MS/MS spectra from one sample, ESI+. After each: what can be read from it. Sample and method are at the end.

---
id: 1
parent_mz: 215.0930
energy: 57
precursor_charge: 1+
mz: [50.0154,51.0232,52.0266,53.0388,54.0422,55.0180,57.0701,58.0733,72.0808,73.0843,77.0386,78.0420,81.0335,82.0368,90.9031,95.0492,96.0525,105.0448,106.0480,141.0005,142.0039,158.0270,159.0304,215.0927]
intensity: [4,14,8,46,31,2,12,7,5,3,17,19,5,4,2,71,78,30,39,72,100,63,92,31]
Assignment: Mass differences fit C4H8 to 159.0304. Low-mass fragments fit 105.0448 C6H5N2+, 95.0492 C6H7O+, 77.0386 C6H5+, 57.0701 C4H9+, 53.0388 C4H5+, 51.0232 C4H3+. Retention time: 1.2 min.

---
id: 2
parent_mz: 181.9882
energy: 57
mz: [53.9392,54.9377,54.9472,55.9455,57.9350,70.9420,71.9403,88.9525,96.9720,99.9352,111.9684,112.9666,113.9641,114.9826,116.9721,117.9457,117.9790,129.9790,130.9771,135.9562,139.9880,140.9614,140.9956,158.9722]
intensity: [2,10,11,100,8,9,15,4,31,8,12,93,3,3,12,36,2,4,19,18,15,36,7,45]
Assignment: Reads as inorganic or metal-containing ion. Estimated probability 0.80. Retention time: 1.2 min.

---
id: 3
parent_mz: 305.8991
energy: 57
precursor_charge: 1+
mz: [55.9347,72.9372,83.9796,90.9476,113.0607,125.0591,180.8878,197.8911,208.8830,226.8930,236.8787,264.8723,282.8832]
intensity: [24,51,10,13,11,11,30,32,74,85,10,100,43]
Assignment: Reads as inorganic or metal-containing ion. Estimated probability 0.80. Retention time: 1.1 min.

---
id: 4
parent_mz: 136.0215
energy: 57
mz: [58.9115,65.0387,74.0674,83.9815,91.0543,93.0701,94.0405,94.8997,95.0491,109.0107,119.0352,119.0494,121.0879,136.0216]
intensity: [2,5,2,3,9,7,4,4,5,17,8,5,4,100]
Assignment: Ion formula probably C7H6NS+. The spectrum may be mixed. Retention time: 1.2 min.

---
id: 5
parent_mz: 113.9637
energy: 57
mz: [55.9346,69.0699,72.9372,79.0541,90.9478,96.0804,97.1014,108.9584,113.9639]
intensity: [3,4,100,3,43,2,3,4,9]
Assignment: Probably not a sample metabolite as such: iron adduct ion, FeC2H4NO+. Estimated probability 0.97. Retention time: 1.2 min.

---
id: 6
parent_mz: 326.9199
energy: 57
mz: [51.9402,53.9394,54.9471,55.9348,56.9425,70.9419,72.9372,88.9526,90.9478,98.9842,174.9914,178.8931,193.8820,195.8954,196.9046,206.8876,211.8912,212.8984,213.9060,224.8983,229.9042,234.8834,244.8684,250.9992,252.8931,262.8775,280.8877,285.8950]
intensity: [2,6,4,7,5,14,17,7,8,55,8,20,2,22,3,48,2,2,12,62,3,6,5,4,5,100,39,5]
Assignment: Reads as inorganic or metal-containing ion. Estimated probability 0.80. Retention time: 1.2 min.

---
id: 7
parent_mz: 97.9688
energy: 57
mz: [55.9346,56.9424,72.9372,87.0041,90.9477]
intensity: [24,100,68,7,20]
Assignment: Reads as inorganic or metal-containing ion. Estimated probability 0.80. Retention time: 1.1 min.

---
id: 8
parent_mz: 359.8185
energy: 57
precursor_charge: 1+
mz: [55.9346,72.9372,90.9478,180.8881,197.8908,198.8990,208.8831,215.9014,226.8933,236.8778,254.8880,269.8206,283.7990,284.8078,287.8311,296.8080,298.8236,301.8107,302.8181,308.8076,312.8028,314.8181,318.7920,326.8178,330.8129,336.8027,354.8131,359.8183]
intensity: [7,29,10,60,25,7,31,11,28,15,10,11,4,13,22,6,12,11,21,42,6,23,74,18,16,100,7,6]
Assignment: Reads as inorganic or metal-containing ion. Estimated probability 0.80. Retention time: 1.1 min.

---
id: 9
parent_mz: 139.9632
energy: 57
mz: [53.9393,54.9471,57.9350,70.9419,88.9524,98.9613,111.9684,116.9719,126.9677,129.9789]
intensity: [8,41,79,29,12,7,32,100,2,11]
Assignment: Reads as inorganic or metal-containing ion. Estimated probability 0.80. The spectrum may be mixed. Retention time: 1.2 min.

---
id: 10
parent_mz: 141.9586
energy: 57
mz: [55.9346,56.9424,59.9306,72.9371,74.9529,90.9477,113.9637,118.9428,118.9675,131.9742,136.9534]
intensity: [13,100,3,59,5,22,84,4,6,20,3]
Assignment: Reads as inorganic or metal-containing ion. Estimated probability 0.80. Retention time: 1.2 min.

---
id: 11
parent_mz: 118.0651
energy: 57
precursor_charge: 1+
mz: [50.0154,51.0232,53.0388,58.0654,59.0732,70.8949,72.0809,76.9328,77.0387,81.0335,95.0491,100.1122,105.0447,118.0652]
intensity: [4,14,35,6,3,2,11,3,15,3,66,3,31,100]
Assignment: Composition C8H8N+; not identified further. Retention time: 1.2 min.

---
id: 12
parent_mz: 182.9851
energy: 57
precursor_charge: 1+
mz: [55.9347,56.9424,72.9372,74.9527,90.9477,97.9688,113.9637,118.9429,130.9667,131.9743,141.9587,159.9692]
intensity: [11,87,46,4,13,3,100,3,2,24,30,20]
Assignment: Reads as inorganic or metal-containing ion. Estimated probability 0.80. Retention time: 1.2 min.

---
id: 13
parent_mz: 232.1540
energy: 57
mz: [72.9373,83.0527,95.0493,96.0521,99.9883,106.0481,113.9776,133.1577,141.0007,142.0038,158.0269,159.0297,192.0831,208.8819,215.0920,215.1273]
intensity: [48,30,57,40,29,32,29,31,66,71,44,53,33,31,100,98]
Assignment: Ion formula probably C11H22NO4+. A better scan would help confirm this. Some main peaks are unassigned, so the spectrum may be mixed. The spectrum may be mixed. Retention time: 1.1 min.

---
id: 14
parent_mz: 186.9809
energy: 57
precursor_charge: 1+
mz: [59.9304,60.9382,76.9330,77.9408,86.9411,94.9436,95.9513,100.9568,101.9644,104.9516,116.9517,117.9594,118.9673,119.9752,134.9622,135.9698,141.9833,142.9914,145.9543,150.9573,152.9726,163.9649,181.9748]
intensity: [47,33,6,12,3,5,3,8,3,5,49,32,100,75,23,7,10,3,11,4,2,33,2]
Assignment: Reads as inorganic or metal-containing ion. Estimated probability 0.80. Retention time: 1.1 min.

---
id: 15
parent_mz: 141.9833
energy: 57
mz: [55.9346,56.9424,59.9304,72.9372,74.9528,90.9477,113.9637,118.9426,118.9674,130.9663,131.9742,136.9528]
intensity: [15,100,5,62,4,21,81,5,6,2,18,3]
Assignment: Reads as inorganic or metal-containing ion. Estimated probability 0.80. The spectrum may be mixed. Retention time: 1.1 min.

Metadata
Species: Homo sapiens; Rickettsia parkeri
MS platform: Thermo Q Exactive HF hybrid Orbitrap
Strain: A549
Material: A549 cells
Time: 4 days
Treatment: Rickettsia parkeri infection
Run details: genotype: Rickettsia parkeri & human
Dataset: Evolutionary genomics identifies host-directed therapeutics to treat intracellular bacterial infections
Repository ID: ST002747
